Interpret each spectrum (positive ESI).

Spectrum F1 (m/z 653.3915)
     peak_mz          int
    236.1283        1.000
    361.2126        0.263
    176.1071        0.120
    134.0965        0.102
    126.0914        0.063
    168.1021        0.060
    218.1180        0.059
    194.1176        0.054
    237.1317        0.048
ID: Low-mass fragments fit 134.0965 C9H12N+, 126.0914 C7H12NO+. RT = 252 s

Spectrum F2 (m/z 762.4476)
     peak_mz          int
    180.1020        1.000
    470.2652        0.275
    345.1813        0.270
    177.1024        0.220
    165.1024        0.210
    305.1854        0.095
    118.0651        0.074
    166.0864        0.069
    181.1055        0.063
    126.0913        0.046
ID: Low-mass fragments fit 165.1024 C9H13N2O+, 118.0651 C8H8N+. RT = 270 s

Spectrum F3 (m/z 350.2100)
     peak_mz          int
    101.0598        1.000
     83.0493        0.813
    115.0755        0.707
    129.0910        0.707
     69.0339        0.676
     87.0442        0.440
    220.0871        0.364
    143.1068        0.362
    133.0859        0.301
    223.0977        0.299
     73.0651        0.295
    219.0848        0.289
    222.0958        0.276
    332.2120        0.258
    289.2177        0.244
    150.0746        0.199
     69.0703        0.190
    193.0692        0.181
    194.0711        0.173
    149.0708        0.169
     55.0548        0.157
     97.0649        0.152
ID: Formula candidates: C15H32N3O4S+, score 0.25. Low-mass fragments fit 143.1068 C8H15O2+, 133.0859 C6H13O3+, 129.0910 C7H13O2+, 115.0755 C6H11O2+, 101.0598 C5H9O2+, 97.0649 C6H9O+, 87.0442 C4H7O2+, 83.0493 C5H7O+, 73.0651 C4H9O+, 69.0703 C5H9+, 69.0339 C4H5O+, 55.0548 C4H7+. Commonly read as 133.0859 (polyethylene glycol unit), though other structures fit. RT = 260 s

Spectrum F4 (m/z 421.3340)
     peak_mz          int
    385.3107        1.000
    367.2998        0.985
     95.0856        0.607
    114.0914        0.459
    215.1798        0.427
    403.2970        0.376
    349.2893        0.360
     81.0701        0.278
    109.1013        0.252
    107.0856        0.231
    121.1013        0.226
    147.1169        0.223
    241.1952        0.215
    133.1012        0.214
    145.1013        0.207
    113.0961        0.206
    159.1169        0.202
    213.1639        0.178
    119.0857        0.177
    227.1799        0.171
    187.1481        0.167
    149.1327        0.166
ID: Low-mass fragments fit 159.1169 C12H15+, 149.1327 C11H17+, 147.1169 C11H15+, 145.1013 C11H13+, 133.1012 C10H13+, 121.1013 C9H13+, 119.0857 C9H11+, 114.0914 C6H12NO+, 113.0961 C7H13O+, 109.1013 C8H13+, 107.0856 C8H11+, 95.0856 C7H11+, 81.0701 C6H9+. RT = 271 s

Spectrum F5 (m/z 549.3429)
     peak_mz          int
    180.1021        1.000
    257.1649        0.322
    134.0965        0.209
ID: Formula candidates: C32H45N4O4+, score 0.14. Low-mass fragments fit 134.0965 C9H12N+. RT = 263 s

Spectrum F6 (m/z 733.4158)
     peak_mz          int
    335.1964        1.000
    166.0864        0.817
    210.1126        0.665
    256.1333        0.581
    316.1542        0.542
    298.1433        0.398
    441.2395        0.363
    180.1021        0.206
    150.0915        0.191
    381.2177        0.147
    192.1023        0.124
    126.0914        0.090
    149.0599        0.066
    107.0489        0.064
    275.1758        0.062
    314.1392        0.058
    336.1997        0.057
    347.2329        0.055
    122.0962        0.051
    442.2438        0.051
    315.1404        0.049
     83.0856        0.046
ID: Low-mass fragments fit 150.0915 C9H12NO+, 126.0914 C7H12NO+, 122.0962 C8H12N+. RT = 258 s

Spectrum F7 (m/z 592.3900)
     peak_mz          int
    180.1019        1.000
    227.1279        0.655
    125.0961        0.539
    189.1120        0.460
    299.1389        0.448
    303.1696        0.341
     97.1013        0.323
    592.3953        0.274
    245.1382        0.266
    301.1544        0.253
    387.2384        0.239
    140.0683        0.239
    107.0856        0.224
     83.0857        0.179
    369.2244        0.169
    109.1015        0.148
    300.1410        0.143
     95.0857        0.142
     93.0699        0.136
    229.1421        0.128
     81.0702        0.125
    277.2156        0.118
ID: Low-mass fragments fit 125.0961 C8H13O+, 109.1015 C8H13+, 107.0856 C8H11+, 97.1013 C7H13+, 95.0857 C7H11+, 93.0699 C7H9+, 83.0857 C6H11+, 81.0702 C6H9+. RT = 287 s

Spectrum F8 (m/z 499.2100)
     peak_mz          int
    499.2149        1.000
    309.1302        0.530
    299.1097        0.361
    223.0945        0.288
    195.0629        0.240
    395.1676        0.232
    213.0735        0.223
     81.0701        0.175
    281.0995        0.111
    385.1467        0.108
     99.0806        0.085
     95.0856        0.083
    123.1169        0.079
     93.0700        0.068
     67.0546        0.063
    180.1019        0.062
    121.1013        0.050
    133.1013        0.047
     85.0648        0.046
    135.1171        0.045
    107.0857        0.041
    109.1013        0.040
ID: Low-mass fragments fit 135.1171 C10H15+, 133.1013 C10H13+, 123.1169 C9H15+, 121.1013 C9H13+, 109.1013 C8H13+, 107.0857 C8H11+, 99.0806 C6H11O+, 95.0856 C7H11+, 93.0700 C7H9+, 85.0648 C5H9O+, 81.0701 C6H9+, 67.0546 C5H7+. RT = 273 s

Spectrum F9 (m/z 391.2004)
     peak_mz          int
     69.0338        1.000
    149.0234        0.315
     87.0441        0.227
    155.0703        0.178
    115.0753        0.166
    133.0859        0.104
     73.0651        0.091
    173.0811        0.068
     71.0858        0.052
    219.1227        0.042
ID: Formula candidates: C16H31N4O5S+, score 0.15. Low-mass fragments fit 155.0703 C8H11O3+, 133.0859 C6H13O3+, 115.0753 C6H11O2+, 87.0441 C4H7O2+, 73.0651 C4H9O+, 71.0858 C5H11+, 69.0338 C4H5O+. RT = 246 s

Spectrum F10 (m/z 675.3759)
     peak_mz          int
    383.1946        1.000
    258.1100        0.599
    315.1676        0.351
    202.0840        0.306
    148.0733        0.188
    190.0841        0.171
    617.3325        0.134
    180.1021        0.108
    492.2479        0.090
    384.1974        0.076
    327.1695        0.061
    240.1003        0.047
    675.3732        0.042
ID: Best ion formula, uncertain: C28H60NaO16+. Another ion of the same compound would help confirm this. RT = 253 s

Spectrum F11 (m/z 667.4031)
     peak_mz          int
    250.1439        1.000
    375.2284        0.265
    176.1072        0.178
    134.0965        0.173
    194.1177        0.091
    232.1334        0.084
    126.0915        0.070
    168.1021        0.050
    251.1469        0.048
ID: Low-mass fragments fit 134.0965 C9H12N+, 126.0915 C7H12NO+. RT = 261 s

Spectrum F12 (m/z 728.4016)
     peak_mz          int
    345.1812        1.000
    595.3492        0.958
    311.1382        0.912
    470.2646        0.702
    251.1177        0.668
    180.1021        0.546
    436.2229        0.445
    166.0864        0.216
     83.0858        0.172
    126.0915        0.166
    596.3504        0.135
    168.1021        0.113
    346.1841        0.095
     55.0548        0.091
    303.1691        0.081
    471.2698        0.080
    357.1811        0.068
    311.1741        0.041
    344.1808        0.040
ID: Low-mass fragments fit 126.0915 C7H12NO+, 83.0858 C6H11+, 55.0548 C4H7+. RT = 253 s

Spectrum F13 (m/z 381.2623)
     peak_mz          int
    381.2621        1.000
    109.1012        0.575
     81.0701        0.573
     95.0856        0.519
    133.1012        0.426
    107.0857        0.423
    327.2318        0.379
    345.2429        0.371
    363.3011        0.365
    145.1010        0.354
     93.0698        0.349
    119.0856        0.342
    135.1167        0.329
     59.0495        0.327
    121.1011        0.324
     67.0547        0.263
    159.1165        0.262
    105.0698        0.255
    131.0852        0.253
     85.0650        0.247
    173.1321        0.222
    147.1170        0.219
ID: Ion formula C22H37O5+; adduct and structure open. A better scan would help confirm this. Estimated probability 0.94. RT = 287 s.
Peak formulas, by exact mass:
  59.0495 C3H7O+
  67.0547 C5H7+
  81.0701 C6H9+
  85.0650 C5H9O+
  93.0698 C7H9+
  95.0856 C7H11+
  105.0698 C8H9+
  107.0857 C8H11+
  109.1012 C8H13+
  119.0856 C9H11+
  121.1011 C9H13+
  131.0852 C10H11+
  133.1012 C10H13+
  135.1167 C10H15+
  145.1010 C11H13+
  147.1170 C11H15+
  159.1165 C12H15+
  173.1321 C13H17+
  327.2318 C22H31O2+ (loss of 3 H2O)
  345.2429 C22H33O3+ (loss of 2 H2O)
  381.2621 C22H37O5+ (precursor)

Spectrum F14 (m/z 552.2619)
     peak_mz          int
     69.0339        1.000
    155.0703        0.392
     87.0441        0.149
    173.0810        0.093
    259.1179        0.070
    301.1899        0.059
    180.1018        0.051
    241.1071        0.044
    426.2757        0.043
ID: Likely CC(O)CC(=O)OC(C)CC(=O)OC(C)CC(=O)OC(C)CC(=O)OC(C)CC(=O)OC(C)CC(=O)O (C24H38O13, [M+NH4]+). Estimated probability 0.77. RT = 244 s.
Peak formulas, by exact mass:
  69.0339 C4H5O+
  87.0441 C4H7O2+
  155.0703 C8H11O3+
  173.0810 C8H13O4+
  180.1018 C10H14NO2+
  241.1071 C12H17O5+
  259.1179 C12H19O6+
Possible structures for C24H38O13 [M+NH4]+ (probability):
  CC(O)CC(=O)OC(C)CC(=O)OC(C)CC(=O)OC(C)CC(=O)OC(C)CC(=O)OC(C)CC(=O)O: 77%
  other: 23%

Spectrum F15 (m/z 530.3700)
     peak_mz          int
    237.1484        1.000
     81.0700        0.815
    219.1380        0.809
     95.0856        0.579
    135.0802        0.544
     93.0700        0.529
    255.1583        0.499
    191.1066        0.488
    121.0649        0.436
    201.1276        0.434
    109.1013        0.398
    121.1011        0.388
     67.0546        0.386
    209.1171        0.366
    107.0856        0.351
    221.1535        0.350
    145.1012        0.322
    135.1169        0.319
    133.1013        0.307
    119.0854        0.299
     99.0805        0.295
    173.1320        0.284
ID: Best ion formula, uncertain: C28H52NO8+. Estimated probability 0.59. RT = 294 s.
Peak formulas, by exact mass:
  67.0546 C5H7+
  81.0700 C6H9+
  93.0700 C7H9+
  95.0856 C7H11+
  99.0805 C6H11O+
  107.0856 C8H11+
  109.1013 C8H13+
  119.0854 C9H11+
  121.0649 C8H9O+
  121.1011 C9H13+
  133.1013 C10H13+
  135.0802 C9H11O+
  135.1169 C10H15+
  145.1012 C11H13+
  173.1320 C13H17+
  191.1066 C12H15O2+
  201.1276 C14H17O+
  209.1171 C12H17O3+
  219.1380 C14H19O2+
  221.1535 C14H21O2+
  237.1484 C14H21O3+
  255.1583 C14H23O4+

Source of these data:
Organism or sample type: Homo sapiens
Mass spectrometer: Q Exactive
Clinical group: healthy
Extract: ethanol-water (9:1)
Material: feces
Method: C18 positive ESI, Q Exactive
Data set: Amerindians UrbanizationGradient
Keywords: feces, urine, skin, urban
